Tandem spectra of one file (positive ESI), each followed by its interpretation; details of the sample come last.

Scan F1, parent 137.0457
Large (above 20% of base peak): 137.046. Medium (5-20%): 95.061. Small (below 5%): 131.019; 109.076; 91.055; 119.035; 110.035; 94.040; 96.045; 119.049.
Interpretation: The ion is C5H5N4O+. RT 20 s.

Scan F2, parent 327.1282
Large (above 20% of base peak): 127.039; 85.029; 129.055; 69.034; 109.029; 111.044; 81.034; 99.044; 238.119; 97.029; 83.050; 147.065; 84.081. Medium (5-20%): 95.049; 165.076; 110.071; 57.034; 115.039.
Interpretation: Mass differences fit C6H10O5 to 165.076, C6H12O6 to 147.065. Small ions: 147.065 C6H11O4+, 129.055 C6H9O3+, 127.039 C6H7O3+, 115.039 C5H7O3+, 111.044 C6H7O2+, 110.071 C5H8N3+, 109.029 C6H5O2+, 99.044 C5H7O2+, 97.029 C5H5O2+, 95.049 C6H7O+, 85.029 C4H5O2+, 84.081 C5H10N+, 83.050 C5H7O+, 81.034 C5H5O+, 69.034 C4H5O+. Commonly read as 110.071 (histidine immonium), 84.081 (lysine or pipecolate immonium), though other structures fit. RT 22 s.

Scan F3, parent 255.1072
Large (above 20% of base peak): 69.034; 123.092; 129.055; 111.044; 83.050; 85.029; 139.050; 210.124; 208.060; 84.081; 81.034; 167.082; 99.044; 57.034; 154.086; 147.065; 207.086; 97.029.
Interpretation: Small ions: 167.082 C8H11N2O2+, 139.050 C6H7N2O2+, 123.092 C7H11N2+, 97.029 C5H5O2+, 85.029 C4H5O2+, 83.050 C5H7O+, 81.034 C5H5O+, 69.034 C4H5O+. RT 24 s.

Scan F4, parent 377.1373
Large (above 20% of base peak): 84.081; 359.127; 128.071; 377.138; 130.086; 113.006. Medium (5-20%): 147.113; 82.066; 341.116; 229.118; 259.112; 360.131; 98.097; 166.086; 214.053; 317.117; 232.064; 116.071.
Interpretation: Formula candidates: C15H25N2O7S+, score 0.76; C18H22ClN4O3+, score 0.18. The first would be C15H24N2O7S as [M+H]+. Under C15H25N2O7S+: assigned ions: 359.127 C15H23N2O6S+, 341.116 C15H21N2O5S+, 317.117 C13H21N2O5S+, 259.112 C11H19N2O3S+, 232.064 C9H14NO4S+, 229.118 C10H17N2O4+, 214.053 C9H12NO3S+, 166.086 C9H12NO2+, 147.113 C6H15N2O2+, 130.086 C6H12NO2+, 128.071 C6H10NO2+, 116.071 C5H10NO2+, 113.006 C5H5OS+, 98.097 C6H12N+, 84.081 C5H10N+, 82.066 C5H8N+. Mass differences fit H2O to 359.127, 2 H2O to 341.116. RT 24 s.

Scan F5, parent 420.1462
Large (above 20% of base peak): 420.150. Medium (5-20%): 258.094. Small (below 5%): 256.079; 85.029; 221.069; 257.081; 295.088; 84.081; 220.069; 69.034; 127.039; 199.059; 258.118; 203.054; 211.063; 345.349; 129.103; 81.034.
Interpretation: C15H27NNaO11+; most likely C15H27NO11 as [M+Na]+. No structure assigned. A better scan would help confirm this. RT 19 s.
Peak formulas, by exact mass: 69.034: C4H5O+; 81.034: C5H5O+; 84.081: C5H10N+; 85.029: C4H5O2+; 127.039: C6H7O3+; 199.059: C9H11O5+; 203.054: C6H12NaO6+; 221.069: C11H11NO4+•; 256.079: C9H15NNaO6+; 258.094: C9H17NNaO6+; 258.118: C8H20NO8+; 420.150: precursor

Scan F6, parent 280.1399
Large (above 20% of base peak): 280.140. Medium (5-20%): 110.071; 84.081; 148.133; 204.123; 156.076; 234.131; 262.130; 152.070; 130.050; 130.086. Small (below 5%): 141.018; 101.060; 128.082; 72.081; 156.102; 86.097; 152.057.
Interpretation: Best ion formula, uncertain: C11H22NO7+. RT 22 s.
Peak formulas, by exact mass: 72.081: C4H10N+; 84.081: C5H10N+; 86.097: C5H12N+; 101.060: C5H9O2+; 130.050: C5H8NO3+; 130.086: C6H12NO2+; 141.018: C6H5O4+; 148.133: C7H18NO2+; 152.070: C8H10NO2+; 156.102: C8H14NO2+; 204.123: C9H18NO4+ loss of C2H4O3; 280.140: precursor

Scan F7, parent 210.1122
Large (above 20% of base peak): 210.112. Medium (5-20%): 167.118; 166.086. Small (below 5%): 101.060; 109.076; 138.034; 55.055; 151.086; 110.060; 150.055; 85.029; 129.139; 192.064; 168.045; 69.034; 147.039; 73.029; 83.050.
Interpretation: Best ion formula, uncertain: C11H16NO3+. RT 21 s.

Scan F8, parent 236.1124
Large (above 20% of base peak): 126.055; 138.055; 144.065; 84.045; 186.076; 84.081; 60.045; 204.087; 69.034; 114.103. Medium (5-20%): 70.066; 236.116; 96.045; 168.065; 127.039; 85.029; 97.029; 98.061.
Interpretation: Likely Methyl 2-acetamido-2-deoxy-glucopyranoside, COC1OC(CO)C(O)C(O)C1NC(C)=O or a close isomer (C9H17NO6, [M+H]+). Class: Organooxygen compounds. RT 22 s.
Peak formulas, by exact mass: 60.045: C2H6NO+; 69.034: C4H5O+; 70.066: C4H8N+; 84.045: C4H6NO+; 84.081: C5H10N+; 85.029: C4H5O2+; 96.045: C5H6NO+; 97.029: C5H5O2+; 98.061: C5H8NO+; 126.055: C6H8NO2+; 127.039: C6H7O3+; 138.055: C7H8NO2+ loss of C2H10O4; 144.065: C6H10NO3+ loss of C3H8O3; 168.065: C8H10NO3+ loss of CH8O3; 186.076: C8H12NO4+ loss of CH6O2; 204.087: C8H14NO5+ loss of CH4O; 236.116: precursor
Structure candidates for C9H17NO6 [M+H]+, most likely first: Methyl 2-acetamido-2-deoxy-glucopyranoside, COC1OC(CO)C(O)C(O)C1NC(C)=O (28%); COC1OC(CO)C(O)C(NC(C)=O)C1O (4%); COC1OC(C(O)CO)C(O)C1NC(C)=O (3%); none of these (65%)

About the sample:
Source: Rattus norvegicus
MS platform: Q Exactive
Latitude and longitude as deposited: 42.06 N, 87.67 W
Extract: methanol-water methanol-water (1:1)
Time: time point 2
Method: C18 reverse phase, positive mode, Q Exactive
Treatment: prebiotic diet (GOS and polydextrose)
Strain: Sprague Dawley
Material: feces
Data set: ONR Primary - Stool and Plasma
